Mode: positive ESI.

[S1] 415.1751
326.114;100 (C19H18O5+•)
341.137;57 (C20H21O5+ (loss of C3H6O2))
309.111;47 (C19H17O4+)
340.130;46 (C20H20O5+•)
281.116;27 (C18H17O3+)
187.076;26 (C12H11O2+)
161.060;11 (C10H9O2+)
167.071;10
277.086;9
337.149;9
337.193;8
249.091;8 (C17H13O2+)
200.080;7
339.124;7 (C20H19O5+ (loss of C3H8O2))
337.115;6
294.088;5
129.070;5 (C10H9+)
175.075;5 (C11H11O2+)
165.049;4
352.123;4
61.041;4
199.075;4
55.062;3
Likely formula C23H26O7 ([M+H]+, ion C23H27O7+). Observed at 271 s.

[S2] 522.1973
295.096;100 (C18H15O4+)
313.106;75 (C18H17O5+)
267.101;59 (C17H15O3+)
85.029;14 (C4H5O2+)
235.075;8 (C16H11O2+)
325.101;7
127.038;7 (C6H7O3+)
107.049;7 (C7H7O+)
263.070;7 (C17H11O3+)
277.085;6 (C18H13O3+)
450.037;5
128.979;5
225.779;4
Likely formula C25H28O11 ([M+NH4]+, ion C25H32NO11+). Observed at 276 s.

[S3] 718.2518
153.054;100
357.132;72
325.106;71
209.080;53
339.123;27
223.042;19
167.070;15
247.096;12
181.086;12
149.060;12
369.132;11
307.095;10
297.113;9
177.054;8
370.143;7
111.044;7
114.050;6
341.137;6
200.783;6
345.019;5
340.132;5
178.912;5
Fragments with one fitting formula: 153.054 C8H9O3+, 111.044 C6H7O2+. Formula candidates: C38H40NO13+ (score 0.13, explains 94%). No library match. Observed at 278 s.

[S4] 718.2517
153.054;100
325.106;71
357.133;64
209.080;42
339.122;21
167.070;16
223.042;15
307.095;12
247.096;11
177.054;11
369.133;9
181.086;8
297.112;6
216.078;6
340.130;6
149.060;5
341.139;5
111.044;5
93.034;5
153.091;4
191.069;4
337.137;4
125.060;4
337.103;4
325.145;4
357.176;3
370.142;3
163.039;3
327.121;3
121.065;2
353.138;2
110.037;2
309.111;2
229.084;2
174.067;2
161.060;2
Fragments with one fitting formula: 153.054 C8H9O3+, 111.044 C6H7O2+. Formula candidates: C26H44N3O20+ (score 0.13, explains 100%); C31H44NO18+ (score 0.09, explains 100%); C29H45NNaO18+ (score 0.09, explains 100%). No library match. Observed at 279 s.

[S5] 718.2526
153.054;100 (C8H9O3+)
325.106;80 (C19H17O5+)
357.133;72 (C20H21O6+)
209.081;45 (C11H13O4+)
339.122;23 (C20H19O5+)
223.042;21
307.096;15 (C19H15O4+)
167.070;15 (C9H11O3+)
247.096;14 (C14H15O4+)
177.054;13 (C10H9O3+)
181.085;13 (C10H13O3+)
369.133;10 (C21H21O6+)
149.060;7 (C9H9O2+)
297.111;7 (C18H17O4+)
191.070;6 (C11H11O3+)
125.059;5 (C7H9O2+)
340.129;5
341.137;5 (C20H21O5+)
153.091;5 (C9H13O2+)
93.034;4 (C6H5O+)
111.044;4 (C6H7O2+)
175.075;4
216.078;4
312.089;3
355.118;3
309.109;3
161.059;3
229.085;3
327.122;3
337.105;2
187.076;2
151.075;2
547.194;2
265.084;2
121.065;2
121.029;2
Ion formula probably C31H44NO18+. This scan alone may not settle the call. Observed at 279 s.

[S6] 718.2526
153.054;100 (C8H9O3+)
325.106;73 (C19H17O5+)
357.132;68 (C20H21O6+)
209.080;48 (C11H13O4+)
339.122;23 (C20H19O5+)
223.042;19
167.070;15 (C9H11O3+)
307.096;14 (C19H15O4+)
177.054;14 (C10H9O3+)
247.096;12 (C14H15O4+)
181.085;9 (C10H13O3+)
369.132;9 (C21H21O6+)
297.111;7 (C18H17O4+)
149.060;7 (C9H9O2+)
340.130;5
341.138;5 (C20H21O5+)
191.070;5 (C11H11O3+)
216.078;5
125.060;4 (C7H9O2+)
153.091;4
93.034;3
175.075;3
370.140;3
387.143;3
111.044;3
309.112;3
355.119;2
179.070;2
312.090;2
151.075;2
351.122;2
337.104;2
204.077;2
207.089;2
121.065;2
279.099;2
Likely formula C31H40O18 ([M+NH4]+, ion C31H44NO18+). This scan alone may not settle the call. Observed at 280 s.

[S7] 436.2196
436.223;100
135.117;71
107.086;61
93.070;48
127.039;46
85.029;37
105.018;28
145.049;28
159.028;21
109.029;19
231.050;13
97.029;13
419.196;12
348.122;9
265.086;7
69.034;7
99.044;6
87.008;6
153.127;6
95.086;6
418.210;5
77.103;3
Formula candidates: C19H34NO10+ (score 0.59, explains 87%); C23H31N3NaO4+ (score 0.10, explains 93%). Under C19H34NO10+: fragment formulas: 231.050 C9H11O7+, 159.028 C6H7O5+, 153.127 C10H17O+, 145.049 C6H9O4+, 135.117 C10H15+, 127.039 C6H7O3+, 109.029 C6H5O2+, 107.086 C8H11+, 105.018 C3H5O4+, 99.044 C5H7O2+, 97.029 C5H5O2+, 95.086 C7H11+, 93.070 C7H9+, 87.008 C3H3O3+, 85.029 C4H5O2+, 69.034 C4H5O+. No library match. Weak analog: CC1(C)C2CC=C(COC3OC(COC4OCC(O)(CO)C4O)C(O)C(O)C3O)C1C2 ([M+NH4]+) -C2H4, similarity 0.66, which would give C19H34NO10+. Observed at 280 s.

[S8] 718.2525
153.054;100 (C8H9O3+)
357.132;80 (C20H21O6+)
325.106;78 (C19H17O5+)
209.080;44 (C11H13O4+)
339.122;24 (C20H19O5+)
223.042;22
247.096;15 (C14H15O4+)
307.096;14 (C19H15O4+)
167.070;13 (C9H11O3+)
177.054;11 (C10H9O3+)
181.085;10 (C10H13O3+)
369.133;9 (C21H21O6+)
149.060;6 (C9H9O2+)
216.078;6
340.129;6
93.034;5 (C6H5O+)
297.112;5 (C18H17O4+)
341.138;5 (C20H21O5+)
191.070;5 (C11H11O3+)
312.089;4
387.144;4
111.044;3
175.075;3
309.111;3
327.124;3
339.084;2
151.075;2
352.130;2
125.060;2
161.059;2
153.091;2
498.079;2
179.070;2
329.137;2
187.075;2
121.065;2
Ion formula probably C31H44NO18+. This scan alone may not settle the call. Observed at 281 s.

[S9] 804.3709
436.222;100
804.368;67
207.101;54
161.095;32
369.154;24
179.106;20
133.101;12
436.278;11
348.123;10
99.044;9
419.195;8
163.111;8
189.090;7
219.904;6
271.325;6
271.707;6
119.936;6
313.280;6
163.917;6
Fragments with one fitting formula: 133.101 C10H13+, 99.044 C5H7O2+. Formula: undetermined. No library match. Observed at 281 s.

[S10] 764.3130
153.054;100 (C8H9O3+)
357.133;89 (C20H21O6+)
325.107;86 (C19H17O5+)
339.122;42 (C20H19O5+)
369.132;16 (C21H21O6+)
307.095;15 (C19H15O4+)
247.095;14 (C14H15O4+)
351.122;9 (C21H19O5+)
341.138;8 (C20H21O5+)
181.049;8 (C9H9O4+)
167.070;8 (C9H11O3+)
387.143;7 (C21H23O7+)
415.139;6 (C22H23O8+)
216.078;6
297.112;5 (C18H17O4+)
179.070;5 (C10H11O3+)
125.060;5 (C7H9O2+)
111.044;4 (C6H7O2+)
327.123;4
355.118;4
161.059;4
187.075;4
309.111;3
223.045;3
209.080;3
175.075;3
429.954;3
440.523;3
191.070;3
113.984;2
[M+NH4]+ of C37H46O16; a weak lead is COc1cc(C(O)C(CO)Oc2c(OC)cc(C3Oc4c(OC)cc(C=CCO)cc4C3COC3OC(CO)C(O)C(O)C3O)cc2OC)ccc1O or something close to it. Likely class: 2-arylbenzofuran flavonoids. Observed at 282 s.
Possible structures for C37H46O16 [M+NH4]+ (probability): COc1cc(C(O)C(CO)Oc2c(OC)cc(C3Oc4c(OC)cc(C=CCO)cc4C3COC3OC(CO)C(O)C(O)C3O)cc2OC)ccc1O (13%); COc1cc(C(O)C(CO)Oc2c(OC)cc(C3Oc4c(OC)cc(C=CCO)cc4C3CO)cc2OC)ccc1OC1OC(CO)C(O)C(O)C1O (in silico) (3%); not listed (84%)

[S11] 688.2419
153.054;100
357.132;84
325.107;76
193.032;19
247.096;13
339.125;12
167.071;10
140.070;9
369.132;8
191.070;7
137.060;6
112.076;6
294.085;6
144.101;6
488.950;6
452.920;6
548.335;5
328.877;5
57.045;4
Fragments with one fitting formula: 167.071 C9H11O3+, 153.054 C8H9O3+, 112.076 C6H10NO+. Formula: undetermined. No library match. Observed at 282 s.

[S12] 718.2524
153.054;100 (C8H9O3+)
325.106;80 (C19H17O5+)
357.132;71 (C20H21O6+)
209.080;43 (C11H13O4+)
223.042;21
339.122;21 (C20H19O5+)
247.095;13 (C14H15O4+)
307.097;13 (C19H15O4+)
177.054;12 (C10H9O3+)
167.070;12 (C9H11O3+)
181.085;10 (C10H13O3+)
369.133;9 (C21H21O6+)
149.060;7 (C9H9O2+)
341.139;6 (C20H21O5+)
216.078;6
297.111;5 (C18H17O4+)
125.060;5 (C7H9O2+)
340.128;5
191.069;5 (C11H11O3+)
111.044;4 (C6H7O2+)
153.091;4 (C9H13O2+)
93.034;4 (C6H5O+)
387.143;4 (C21H23O7+)
327.123;3
229.086;3
251.108;3
312.091;3
163.038;2
161.060;2
337.105;2
370.140;2
65.039;2
253.087;2
316.144;2
121.028;2
355.118;2
Ion formula probably C31H44NO18+. This scan alone may not settle the call. Observed at 282 s.

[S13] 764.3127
153.054;100 (C8H9O3+)
357.133;84 (C20H21O6+)
325.106;69 (C19H17O5+)
339.122;44 (C20H19O5+)
307.096;21 (C19H15O4+)
247.096;16 (C14H15O4+)
369.134;11 (C21H21O6+)
167.070;8 (C9H11O3+)
351.123;8 (C21H19O5+)
216.078;7
341.138;6 (C20H21O5+)
325.144;5 (C20H21O4+)
297.112;5 (C18H17O4+)
387.143;5 (C21H23O7+)
436.224;5
147.044;4
179.070;4
229.086;4
337.105;3
175.074;3
340.129;3
111.044;3
311.125;3
323.127;3
294.086;3
507.201;2
125.060;2
137.060;2
54.004;2
[M+NH4]+ of C37H46O16; a weak lead is COc1cc(C(O)C(CO)Oc2c(OC)cc(C3Oc4c(OC)cc(C=CCO)cc4C3COC3OC(CO)C(O)C(O)C3O)cc2OC)ccc1O or something close to it. Likely class: 2-arylbenzofuran flavonoids. Observed at 283 s.
Possible structures for C37H46O16 [M+NH4]+ (probability): COc1cc(C(O)C(CO)Oc2c(OC)cc(C3Oc4c(OC)cc(C=CCO)cc4C3COC3OC(CO)C(O)C(O)C3O)cc2OC)ccc1O (13%); COc1cc(C(O)C(CO)Oc2c(OC)cc(C3Oc4c(OC)cc(C=CCO)cc4C3CO)cc2OC)ccc1OC1OC(CO)C(O)C(O)C1O (in silico) (3%); not listed (84%)

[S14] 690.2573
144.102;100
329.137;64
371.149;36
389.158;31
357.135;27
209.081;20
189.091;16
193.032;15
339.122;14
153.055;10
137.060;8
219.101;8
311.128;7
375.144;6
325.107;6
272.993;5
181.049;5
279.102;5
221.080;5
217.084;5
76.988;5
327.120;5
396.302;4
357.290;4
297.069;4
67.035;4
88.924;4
Fragments with one fitting formula: 153.055 C8H9O3+, 144.102 C7H14NO2+. Formula candidates: C28H45NNaO17+ (score 0.13, explains 100%). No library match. Observed at 284 s.

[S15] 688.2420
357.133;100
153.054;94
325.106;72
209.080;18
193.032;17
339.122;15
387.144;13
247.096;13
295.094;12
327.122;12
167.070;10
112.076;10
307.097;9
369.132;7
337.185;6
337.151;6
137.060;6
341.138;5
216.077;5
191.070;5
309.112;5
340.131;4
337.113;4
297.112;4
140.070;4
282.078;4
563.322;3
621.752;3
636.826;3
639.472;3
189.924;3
Fragments with one fitting formula: 112.076 C6H10NO+. Formula candidates: C34H42NO12S+ (score 0.09, explains 96%). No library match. Observed at 285 s.

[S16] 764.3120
153.054;100 (C8H9O3+)
357.133;82 (C20H21O6+)
325.106;64 (C19H17O5+)
339.122;45 (C20H19O5+)
307.095;15 (C19H15O4+)
369.134;12 (C21H21O6+)
351.123;10 (C21H19O5+)
247.096;9 (C14H15O4+)
167.069;9 (C9H11O3+)
387.141;7
216.077;6
111.044;6 (C6H7O2+)
545.513;5
341.138;5 (C20H21O5+)
187.075;5 (C12H11O2+)
152.968;4
209.081;4 (C11H13O4+)
521.247;4
442.278;4
327.120;4
152.952;3
[M+NH4]+ of C37H46O16; a weak lead is COc1cc(C(O)C(CO)Oc2c(OC)cc(C3Oc4c(OC)cc(C=CCO)cc4C3COC3OC(CO)C(O)C(O)C3O)cc2OC)ccc1O or something close to it. Likely class: 2-arylbenzofuran flavonoids. Observed at 285 s.
Possible structures for C37H46O16 [M+NH4]+ (probability): COc1cc(C(O)C(CO)Oc2c(OC)cc(C3Oc4c(OC)cc(C=CCO)cc4C3COC3OC(CO)C(O)C(O)C3O)cc2OC)ccc1O (13%); COc1cc(C(O)C(CO)Oc2c(OC)cc(C3Oc4c(OC)cc(C=CCO)cc4C3CO)cc2OC)ccc1OC1OC(CO)C(O)C(O)C1O (in silico) (3%); not listed (84%)

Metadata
Source: Capparis spinosa
Mass spectrometer: Orbitrap Fusion
Material: stem
Setting: botanical garden, adult live plants
Data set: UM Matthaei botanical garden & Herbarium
